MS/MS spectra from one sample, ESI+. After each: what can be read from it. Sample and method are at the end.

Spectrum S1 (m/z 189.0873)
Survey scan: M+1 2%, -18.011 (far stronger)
strong (>30%): 72.082 [C4H10N+] 86.061 [C4H8NO+] 101.071 [C4H9N2O+ loss of C3H4O3] 114.055 [C5H8NO2+ loss of C2H5NO2] 118.086 [C5H12NO2+ loss of C2HNO2] 129.066 [C5H9N2O2+ loss of C2H4O2] 130.050 [C5H8NO3+ loss of C2H5NO] 143.118 147.076 [C5H11N2O3+ loss of C2H2O]
medium (5-30%): 59.061 [C2H7N2+] 83.061 [C4H7N2+] 84.045 [C4H6NO+] 86.097 [C5H12N+] 132.102
Result: Ion C7H13N2O4+, likely [M+H]+ of C7H12N2O4; structure open. Likely class: Carboxylic acids and derivatives. Elutes at 6.5 min.

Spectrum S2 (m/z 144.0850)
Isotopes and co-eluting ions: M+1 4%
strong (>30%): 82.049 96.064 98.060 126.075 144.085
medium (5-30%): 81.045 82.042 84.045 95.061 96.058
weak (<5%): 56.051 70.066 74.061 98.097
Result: Composition C6H11N2O2+; not identified further. What was isolated is the M+1 isotope of that ion. Elutes at 6.8 min.

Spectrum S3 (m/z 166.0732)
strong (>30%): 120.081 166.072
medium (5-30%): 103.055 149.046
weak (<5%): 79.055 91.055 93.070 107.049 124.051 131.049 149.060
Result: Best ion formula, uncertain: C6H8N5O+. Much of the strong signal is not assigned to this ion. The spectrum may be mixed. Elutes at 6.8 min.

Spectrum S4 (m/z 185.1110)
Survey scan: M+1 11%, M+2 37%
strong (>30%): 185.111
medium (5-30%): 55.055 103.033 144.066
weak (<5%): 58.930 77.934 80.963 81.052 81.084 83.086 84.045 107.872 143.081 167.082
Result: Low-mass fragments fit 83.086 C6H11+. Ranked ion formulas (unconfirmed): C9H17N2S+ (score 0.11, explains 28%). Elutes at 6.8 min.

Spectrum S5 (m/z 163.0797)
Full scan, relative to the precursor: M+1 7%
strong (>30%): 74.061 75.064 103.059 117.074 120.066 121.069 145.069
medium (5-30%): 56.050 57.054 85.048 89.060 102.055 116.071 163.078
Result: Composition C6H12NO4+; not identified further. What was isolated is the M+1 isotope of that ion. Elutes at 6.9 min.

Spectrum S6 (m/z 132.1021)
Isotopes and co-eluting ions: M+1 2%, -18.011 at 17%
strong (>30%): 86.097 [C5H12N+ loss of CH2O2]
medium (5-30%): 132.102 [C6H14NO2+ precursor]
weak (<5%): 58.934 69.070 86.061 107.873 115.039
Result: Tentatively Isoleucine, CCC(C)C(N)C(=O)O or a related isomer (C6H13NO2, [M+H]+). Likely class: Carboxylic acids and derivatives. Elutes at 7.3 min.
Ranked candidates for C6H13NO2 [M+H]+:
  Isoleucine, CCC(C)C(N)C(=O)O, p=0.26
  Leucine, CC(C)CC(N)C(=O)O, p=0.09
  Norleucine, CCCCC(N)C(=O)O, p=0.03
  other, p=0.62

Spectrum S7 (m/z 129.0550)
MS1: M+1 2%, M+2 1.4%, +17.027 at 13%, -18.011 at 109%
strong (>30%): 69.034 [C4H5O+ loss of C2H4O2] 83.050 [C5H7O+ loss of CH2O2] 85.029 [C4H5O2+ loss of C2H4O] 111.044 [C6H7O2+ loss of H2O] 111.082
medium (5-30%): 55.055 [C4H7+ loss of C2H2O3] 57.035 74.929 74.935 77.940 98.078 129.055 [C6H9O3+ precursor]
Result: Ion C6H9O3+, likely [M+H]+ of C6H8O3; structure open. Elutes at 7.3 min.
Ranked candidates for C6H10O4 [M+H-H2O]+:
  Monomethyl glutaric acid, COC(=O)CCCC(=O)O, p=0.15
  other, p=0.85

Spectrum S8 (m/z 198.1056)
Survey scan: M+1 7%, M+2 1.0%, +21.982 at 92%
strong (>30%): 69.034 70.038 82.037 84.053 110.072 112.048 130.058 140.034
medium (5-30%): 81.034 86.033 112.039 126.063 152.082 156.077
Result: Composition C7H17O6+; not identified further. What was isolated is the M+1 isotope of that ion. Elutes at 7.4 min.

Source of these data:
Species: Homo sapiens
Mass spectrometer: Thermo Q Exactive HF hybrid Orbitrap
Time: infancy
Clinical group: peanut allergic
Material: feces
Sample metadata: chromatography: HILIC; SeQuant ZIC-pHILIC (150 x 2.1 mm,5um); allergic infant: Allergic infant
Project: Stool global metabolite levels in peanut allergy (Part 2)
